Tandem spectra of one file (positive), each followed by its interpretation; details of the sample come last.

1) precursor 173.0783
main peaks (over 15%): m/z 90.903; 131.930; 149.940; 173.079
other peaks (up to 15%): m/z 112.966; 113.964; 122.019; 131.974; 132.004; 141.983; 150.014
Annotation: Ion formula probably C6H14NaO4+. The call may need more than this one scan. tR 0.7 min.

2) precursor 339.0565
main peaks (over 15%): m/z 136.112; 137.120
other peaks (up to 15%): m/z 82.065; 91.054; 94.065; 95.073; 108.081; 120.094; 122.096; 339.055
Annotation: Formula candidates: C14H16N2O4PS+ (95% of fragment height). The first would be C14H15N2O4PS as [M+H]+. Assuming C14H16N2O4PS+: assigned ions: 122.096 C8H12N+, 108.081 C7H10N+, 94.065 C6H8N+, 91.054 C7H7+, 82.065 C5H8N+. tR 5.8 min.

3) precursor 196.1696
main peaks (over 15%): m/z 84.045 [C4H6NO+]; 113.964; 140.107 [C8H14NO+ loss of C4H8]; 196.170 [C12H22NO+ (precursor)]
Annotation: Ion C12H22NO+, likely [M+H]+ of C12H21NO; structure open. tR 6.8 min.

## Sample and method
Source given for the study: environmental samples
MS platform: Q Exactive
Preparation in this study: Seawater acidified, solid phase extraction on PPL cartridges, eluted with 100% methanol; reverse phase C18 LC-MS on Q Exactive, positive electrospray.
Extract: solid phase extraction (PPL), methanol
Method: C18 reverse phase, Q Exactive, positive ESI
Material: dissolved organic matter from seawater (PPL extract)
Setting: oxycline
Data set: Lab ETNP 2017 and 2018
Accession: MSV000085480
